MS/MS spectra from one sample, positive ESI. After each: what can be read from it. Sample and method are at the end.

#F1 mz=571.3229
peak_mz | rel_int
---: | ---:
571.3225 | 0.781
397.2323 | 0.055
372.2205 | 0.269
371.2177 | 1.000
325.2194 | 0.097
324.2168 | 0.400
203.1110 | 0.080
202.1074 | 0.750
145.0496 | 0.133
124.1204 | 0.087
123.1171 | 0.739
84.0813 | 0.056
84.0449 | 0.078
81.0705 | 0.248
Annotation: Fragments with one fitting formula: 84.0813 C5H10N+, 84.0449 C4H6NO+, 81.0705 C6H9+. tR 239 s.

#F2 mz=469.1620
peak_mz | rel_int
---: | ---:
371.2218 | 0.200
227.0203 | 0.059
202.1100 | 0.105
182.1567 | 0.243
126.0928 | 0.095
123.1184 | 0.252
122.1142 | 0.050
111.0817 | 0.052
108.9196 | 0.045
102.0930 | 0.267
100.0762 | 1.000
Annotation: Best ion formula, uncertain: C24H30KO7+. This ion alone may not settle the call. Much of the strong signal is not assigned to this ion. tR 242 s.

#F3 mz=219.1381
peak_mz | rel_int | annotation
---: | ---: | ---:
219.1380 | 0.571 | C14H19O2+ precursor
191.1067 | 0.108 | C12H15O2+ (loss of C2H4)
178.0944 | 0.144 | 
177.0911 | 1.000 | C11H13O2+ (loss of C3H6)
177.0699 | 0.035 | 
172.9548 | 0.041 | 
165.0905 | 0.037 | 
164.0833 | 0.246 | C10H12O2+•
163.0753 | 0.141 | C10H11O2+ (loss of C4H8)
149.0979 | 0.033 | 
149.0617 | 0.033 | 
135.0822 | 0.044 | 
121.0665 | 0.046 | 
90.9772 | 0.268 | 
Annotation: Likely formula C14H18O2 ([M+H]+, ion C14H19O2+). Confidence 0.72. tR 240 s.
Possible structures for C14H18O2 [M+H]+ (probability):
- 2,2,7,7-tetramethyl-3,6-dihydrofuro[3,2-g][1]benzofuran, CC1(C)Cc2ccc3c(c2O1)OC(C)(C)C3 (0.22)
- 2,2-dimethyl-7-(2-methylprop-2-enoxy)-3H-1-benzofuran, C=C(C)COc1cccc2c1OC(C)(C)C2 (0.16)
- 3,8-dimethyl-2,3,4,7,8,9-hexahydropyrano[2,3-g]chromene, CC1COc2cc3c(cc2C1)OCC(C)C3 (0.06)
- something else (0.56)

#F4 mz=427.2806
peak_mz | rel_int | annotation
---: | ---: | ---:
427.2803 | 1.000 | C22H39N2O6+ precursor
381.2831 | 0.049 | 
380.2799 | 0.181 | 
259.1775 | 0.036 | 
258.1699 | 0.213 | C13H24NO4+
202.1107 | 0.029 | 
156.1404 | 0.026 | 
143.0959 | 0.025 | 
140.1435 | 0.198 | C9H18N+
124.1219 | 0.038 | 
123.1171 | 0.348 | 
95.0870 | 0.036 | 
84.0823 | 0.064 | 
81.0705 | 0.115 | C6H9+
Annotation: Best ion formula, uncertain: C22H39N2O6+. Confidence 0.68. tR 237 s.

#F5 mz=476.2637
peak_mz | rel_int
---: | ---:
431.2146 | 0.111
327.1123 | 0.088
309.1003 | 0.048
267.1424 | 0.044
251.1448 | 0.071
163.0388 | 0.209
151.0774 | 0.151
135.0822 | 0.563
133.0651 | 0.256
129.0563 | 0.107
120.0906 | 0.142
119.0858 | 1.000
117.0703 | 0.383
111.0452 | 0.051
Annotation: Fragments with one fitting formula: 119.0858 C9H11+, 117.0703 C9H9+, 111.0452 C6H7O2+. tR 240 s.

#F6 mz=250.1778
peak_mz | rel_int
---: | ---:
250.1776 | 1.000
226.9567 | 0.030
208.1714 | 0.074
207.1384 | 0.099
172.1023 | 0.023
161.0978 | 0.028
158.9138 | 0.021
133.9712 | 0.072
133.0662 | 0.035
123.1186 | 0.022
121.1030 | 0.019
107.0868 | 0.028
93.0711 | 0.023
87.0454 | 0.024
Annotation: Composition C13H25NNaO2+; not identified further. This ion alone may not settle the call. tR 243 s.

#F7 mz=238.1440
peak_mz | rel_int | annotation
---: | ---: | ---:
238.1436 | 0.909 | C13H20NO3+ precursor
195.1252 | 0.039 | 
179.1262 | 0.178 | 
178.1227 | 1.000 | C11H16NO+ (loss of C2H4O2)
178.1012 | 0.035 | 
163.0778 | 0.033 | 
137.0978 | 0.044 | 
136.1125 | 0.058 | C9H14N+
133.0864 | 0.057 | 
123.0823 | 0.040 | 
109.0664 | 0.051 | 
105.0353 | 0.031 | 
95.0870 | 0.033 | 
89.0603 | 0.125 | 
Annotation: Composition C13H20NO3+; not identified further. A better scan would help confirm this. Confidence 0.98. tR 244 s.

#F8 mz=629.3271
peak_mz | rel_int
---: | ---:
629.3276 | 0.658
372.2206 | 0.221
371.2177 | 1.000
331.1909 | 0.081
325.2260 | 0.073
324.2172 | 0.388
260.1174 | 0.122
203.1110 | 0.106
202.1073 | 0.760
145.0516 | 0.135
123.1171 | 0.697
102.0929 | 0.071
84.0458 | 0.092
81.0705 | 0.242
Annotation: Fragments with one fitting formula: 81.0705 C6H9+. tR 243 s.

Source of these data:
Listed for the study as a whole: Homo sapiens, environmental samples
Instrument: Orbitrap (Q-Exactive)
Study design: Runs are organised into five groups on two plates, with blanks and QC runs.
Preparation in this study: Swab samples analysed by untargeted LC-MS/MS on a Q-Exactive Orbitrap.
This injection: material: swab
